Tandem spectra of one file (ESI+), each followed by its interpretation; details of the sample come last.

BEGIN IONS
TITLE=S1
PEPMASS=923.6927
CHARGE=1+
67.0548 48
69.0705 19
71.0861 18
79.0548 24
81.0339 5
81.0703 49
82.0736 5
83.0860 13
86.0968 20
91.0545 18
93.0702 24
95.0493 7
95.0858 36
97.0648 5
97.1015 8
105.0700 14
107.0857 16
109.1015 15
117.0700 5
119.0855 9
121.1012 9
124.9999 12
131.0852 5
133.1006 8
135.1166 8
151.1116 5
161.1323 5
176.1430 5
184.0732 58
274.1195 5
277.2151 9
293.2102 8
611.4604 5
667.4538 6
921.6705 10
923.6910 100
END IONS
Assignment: Fragments with one fitting formula: 95.0858 C7H11+, 81.0703 C6H9+, 67.0548 C5H7+. No confident formula. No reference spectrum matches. Observed at 4.4 min.

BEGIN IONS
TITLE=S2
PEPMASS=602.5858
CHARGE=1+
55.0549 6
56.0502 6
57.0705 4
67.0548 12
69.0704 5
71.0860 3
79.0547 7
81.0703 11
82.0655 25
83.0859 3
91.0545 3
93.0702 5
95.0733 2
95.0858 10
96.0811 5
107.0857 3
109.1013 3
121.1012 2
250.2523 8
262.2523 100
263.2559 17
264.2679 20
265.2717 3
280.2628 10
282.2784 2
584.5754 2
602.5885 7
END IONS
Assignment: Composition C40H76NO2+; not identified further. Observed at 4.5 min.

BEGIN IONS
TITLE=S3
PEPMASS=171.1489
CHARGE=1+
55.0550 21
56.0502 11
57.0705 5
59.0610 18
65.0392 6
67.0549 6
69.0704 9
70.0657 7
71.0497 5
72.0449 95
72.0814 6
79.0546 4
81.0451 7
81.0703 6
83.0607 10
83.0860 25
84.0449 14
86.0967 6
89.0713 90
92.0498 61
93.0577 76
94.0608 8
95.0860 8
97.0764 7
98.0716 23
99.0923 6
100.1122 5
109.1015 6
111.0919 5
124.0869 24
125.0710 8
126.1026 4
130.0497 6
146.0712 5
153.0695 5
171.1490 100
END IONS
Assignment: Ion C9H19N2O+, likely [M+H]+ of C9H18N2O; structure open. Observed at 4.5 min.
Ranked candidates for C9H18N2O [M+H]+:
  0.35 3-Cyclohexyl-1,1-dimethylurea, CN(C)C(=O)NC1CCCCC1
  0.65 not listed

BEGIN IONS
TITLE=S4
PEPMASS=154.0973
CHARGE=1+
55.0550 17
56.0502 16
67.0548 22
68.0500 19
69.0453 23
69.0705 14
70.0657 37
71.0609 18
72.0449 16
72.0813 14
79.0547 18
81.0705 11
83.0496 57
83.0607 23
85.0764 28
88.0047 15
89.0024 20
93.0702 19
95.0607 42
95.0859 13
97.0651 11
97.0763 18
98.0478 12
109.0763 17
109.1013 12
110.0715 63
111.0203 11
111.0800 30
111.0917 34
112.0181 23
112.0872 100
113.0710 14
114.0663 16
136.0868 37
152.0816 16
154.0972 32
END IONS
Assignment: Neutral losses: H2O to 136.0868, C2H2O to 112.0872, HNCO to 111.0917, CH3NO to 109.0763. Tentatively N-Acetylhistamine, CC(=O)NCCc1c[nH]cn1 or a related isomer (C7H11N3O, [M+H]+). Observed at 4.5 min.
Ranked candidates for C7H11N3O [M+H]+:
  0.43 N-Acetylhistamine, CC(=O)NCCc1c[nH]cn1
  0.57 not listed

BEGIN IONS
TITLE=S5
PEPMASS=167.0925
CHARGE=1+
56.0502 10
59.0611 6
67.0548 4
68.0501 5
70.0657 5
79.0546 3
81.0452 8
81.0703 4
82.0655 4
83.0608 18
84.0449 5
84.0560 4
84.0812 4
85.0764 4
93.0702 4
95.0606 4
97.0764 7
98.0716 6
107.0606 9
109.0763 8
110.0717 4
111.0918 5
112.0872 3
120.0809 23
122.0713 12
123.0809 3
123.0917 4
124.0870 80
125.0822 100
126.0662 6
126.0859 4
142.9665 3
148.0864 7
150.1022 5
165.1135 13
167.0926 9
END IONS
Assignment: Neutral losses: C2H2O to 125.0822, HNCO to 124.0870, CH3NO to 122.0713. Ion C7H11N4O+, likely [M+H]+ of C7H10N4O; structure open. Observed at 4.5 min.

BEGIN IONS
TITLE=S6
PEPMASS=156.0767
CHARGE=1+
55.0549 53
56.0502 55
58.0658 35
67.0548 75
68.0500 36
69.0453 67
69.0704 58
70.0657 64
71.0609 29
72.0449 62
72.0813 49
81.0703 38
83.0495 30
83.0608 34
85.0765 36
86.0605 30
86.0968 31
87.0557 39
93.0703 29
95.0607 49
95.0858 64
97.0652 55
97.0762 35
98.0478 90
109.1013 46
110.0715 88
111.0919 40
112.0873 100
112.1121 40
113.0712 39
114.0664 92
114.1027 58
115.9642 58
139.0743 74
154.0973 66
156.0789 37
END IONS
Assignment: Neutral losses: C2H2O to 114.0664, HNCO to 113.0712, CO2 to 112.0873, CH2O2 to 110.0715. Ion C6H10N3O2+, likely [M+H]+ of C6H9N3O2; structure open. Observed at 4.4 min.

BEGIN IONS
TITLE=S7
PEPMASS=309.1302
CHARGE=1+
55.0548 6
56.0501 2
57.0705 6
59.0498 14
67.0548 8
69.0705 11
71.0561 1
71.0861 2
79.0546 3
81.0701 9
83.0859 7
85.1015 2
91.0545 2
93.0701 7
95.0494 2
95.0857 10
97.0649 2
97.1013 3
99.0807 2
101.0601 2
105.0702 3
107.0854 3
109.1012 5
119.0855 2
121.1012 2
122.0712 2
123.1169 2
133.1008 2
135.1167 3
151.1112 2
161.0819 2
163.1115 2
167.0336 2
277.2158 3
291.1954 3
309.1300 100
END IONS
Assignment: Ion formula probably C14H22NaO6+. Another ion of the same compound would help confirm this. Observed at 4.4 min.

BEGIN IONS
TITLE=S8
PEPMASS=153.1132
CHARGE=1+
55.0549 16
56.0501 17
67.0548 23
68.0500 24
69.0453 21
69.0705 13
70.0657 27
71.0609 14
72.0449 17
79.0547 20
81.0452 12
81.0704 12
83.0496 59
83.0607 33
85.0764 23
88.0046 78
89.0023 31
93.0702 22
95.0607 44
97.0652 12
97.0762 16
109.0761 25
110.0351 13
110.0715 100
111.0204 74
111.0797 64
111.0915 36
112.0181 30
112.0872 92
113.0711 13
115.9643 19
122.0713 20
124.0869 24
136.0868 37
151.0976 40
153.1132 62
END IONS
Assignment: Neutral losses: NH3 to 136.0868, CH5N to 122.0713. Ion formula probably C7H13N4+. Observed at 4.4 min.

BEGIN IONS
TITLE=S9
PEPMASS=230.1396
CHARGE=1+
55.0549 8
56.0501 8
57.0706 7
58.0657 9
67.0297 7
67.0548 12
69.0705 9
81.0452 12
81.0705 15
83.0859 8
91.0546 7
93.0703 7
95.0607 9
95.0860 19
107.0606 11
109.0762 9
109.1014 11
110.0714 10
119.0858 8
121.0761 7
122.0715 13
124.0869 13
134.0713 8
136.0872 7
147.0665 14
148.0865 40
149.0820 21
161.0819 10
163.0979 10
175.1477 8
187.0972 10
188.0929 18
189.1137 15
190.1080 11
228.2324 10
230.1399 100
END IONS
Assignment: Neutral losses: C3H6 to 188.0929. Ion formula probably C12H16N5+. A better scan would help confirm this. Observed at 4.4 min.

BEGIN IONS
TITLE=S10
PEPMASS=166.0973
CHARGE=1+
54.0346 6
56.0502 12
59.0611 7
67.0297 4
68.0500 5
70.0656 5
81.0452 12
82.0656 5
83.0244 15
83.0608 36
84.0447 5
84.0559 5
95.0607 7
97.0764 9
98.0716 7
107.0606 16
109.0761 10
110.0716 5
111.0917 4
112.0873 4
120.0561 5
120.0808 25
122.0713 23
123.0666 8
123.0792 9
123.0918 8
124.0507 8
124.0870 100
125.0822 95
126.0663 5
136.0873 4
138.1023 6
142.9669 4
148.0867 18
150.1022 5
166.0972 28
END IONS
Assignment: Neutral losses: H2O to 148.0867, C2H2O to 124.0870. Ion C8H12N3O+, likely [M+H]+ of C8H11N3O; structure open. Observed at 4.5 min.
Ranked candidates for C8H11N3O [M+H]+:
  0.09 N-(2,5-dimethylpyrimidin-4-yl)acetamide, CC(=O)Nc1nc(C)ncc1C (in silico)
  0.04 CC(=O)Nc1cnc(C)nc1C (in silico)
  0.04 CC(=O)Nc1nc(C)cnc1C (in silico)
  0.83 not listed

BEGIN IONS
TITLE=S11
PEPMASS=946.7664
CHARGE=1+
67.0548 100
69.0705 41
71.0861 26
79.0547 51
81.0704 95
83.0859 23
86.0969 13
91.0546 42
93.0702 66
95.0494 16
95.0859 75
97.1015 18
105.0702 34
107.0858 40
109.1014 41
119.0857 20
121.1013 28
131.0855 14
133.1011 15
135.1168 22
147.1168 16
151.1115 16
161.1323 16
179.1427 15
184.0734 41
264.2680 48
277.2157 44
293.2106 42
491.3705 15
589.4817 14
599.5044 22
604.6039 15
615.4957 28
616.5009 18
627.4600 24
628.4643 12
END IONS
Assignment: Fragments with one fitting formula: 95.0859 C7H11+, 81.0704 C6H9+, 67.0548 C5H7+. No confident formula. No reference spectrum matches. Observed at 4.4 min.

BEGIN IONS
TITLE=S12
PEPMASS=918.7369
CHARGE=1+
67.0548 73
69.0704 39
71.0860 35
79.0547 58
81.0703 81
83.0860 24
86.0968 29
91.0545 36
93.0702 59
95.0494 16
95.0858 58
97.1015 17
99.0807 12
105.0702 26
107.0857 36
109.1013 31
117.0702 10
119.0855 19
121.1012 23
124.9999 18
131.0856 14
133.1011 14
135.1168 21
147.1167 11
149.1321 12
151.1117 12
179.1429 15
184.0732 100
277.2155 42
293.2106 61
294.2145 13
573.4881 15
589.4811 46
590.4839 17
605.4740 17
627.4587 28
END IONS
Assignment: Fragments with one fitting formula: 93.0702 C7H9+, 81.0703 C6H9+, 67.0548 C5H7+. No confident formula. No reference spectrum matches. Observed at 4.4 min.

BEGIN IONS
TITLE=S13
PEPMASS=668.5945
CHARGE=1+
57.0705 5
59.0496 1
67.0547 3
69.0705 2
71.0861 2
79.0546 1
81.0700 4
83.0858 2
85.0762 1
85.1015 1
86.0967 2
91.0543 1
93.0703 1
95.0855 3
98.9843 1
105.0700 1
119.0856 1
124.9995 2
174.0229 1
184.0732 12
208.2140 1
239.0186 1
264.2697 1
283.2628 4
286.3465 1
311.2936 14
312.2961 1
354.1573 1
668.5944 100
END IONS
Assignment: Fragments with one fitting formula: 95.0855 C7H11+, 81.0700 C6H9+, 57.0705 C4H9+. No confident formula. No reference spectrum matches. Observed at 4.5 min.

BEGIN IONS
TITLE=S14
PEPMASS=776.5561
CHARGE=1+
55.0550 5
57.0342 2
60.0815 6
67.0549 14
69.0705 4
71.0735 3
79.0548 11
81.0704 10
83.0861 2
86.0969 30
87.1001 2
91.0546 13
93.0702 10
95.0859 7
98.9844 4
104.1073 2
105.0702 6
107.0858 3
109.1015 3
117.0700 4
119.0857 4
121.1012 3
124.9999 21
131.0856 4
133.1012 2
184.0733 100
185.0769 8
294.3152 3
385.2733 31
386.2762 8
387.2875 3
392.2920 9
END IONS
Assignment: Ion formula probably C45H79NO7P+. Observed at 4.5 min.

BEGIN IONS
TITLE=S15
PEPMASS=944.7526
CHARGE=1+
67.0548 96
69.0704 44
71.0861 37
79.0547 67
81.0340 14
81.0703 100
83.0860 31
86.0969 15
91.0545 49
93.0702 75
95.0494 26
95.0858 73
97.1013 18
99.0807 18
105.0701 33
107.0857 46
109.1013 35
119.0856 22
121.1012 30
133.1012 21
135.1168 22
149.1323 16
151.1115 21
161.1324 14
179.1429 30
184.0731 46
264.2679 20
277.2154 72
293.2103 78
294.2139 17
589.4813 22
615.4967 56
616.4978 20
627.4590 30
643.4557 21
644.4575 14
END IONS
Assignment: Fragments with one fitting formula: 93.0702 C7H9+, 81.0703 C6H9+, 67.0548 C5H7+. No confident formula. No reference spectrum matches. Observed at 4.5 min.

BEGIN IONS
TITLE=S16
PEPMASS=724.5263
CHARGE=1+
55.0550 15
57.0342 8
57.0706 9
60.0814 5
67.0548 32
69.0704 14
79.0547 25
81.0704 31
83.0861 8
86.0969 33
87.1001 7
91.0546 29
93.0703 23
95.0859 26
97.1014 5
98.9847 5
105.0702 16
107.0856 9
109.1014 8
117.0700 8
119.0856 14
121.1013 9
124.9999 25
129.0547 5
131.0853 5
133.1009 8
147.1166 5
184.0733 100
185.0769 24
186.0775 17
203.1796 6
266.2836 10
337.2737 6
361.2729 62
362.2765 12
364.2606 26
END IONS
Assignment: Ion formula probably C41H75NO7P+. Class: Glycerophospholipids. Observed at 4.5 min.

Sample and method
Organism or sample type: Mus musculus
MS platform: Q Exactive
Latitude and longitude as deposited: 35.19 N, 97.44 W
Extract: methanol-water (1:1)
Method: C8 column, positive mode, Q Exactive
Treatment: carnitine
Material: heart slices
Title: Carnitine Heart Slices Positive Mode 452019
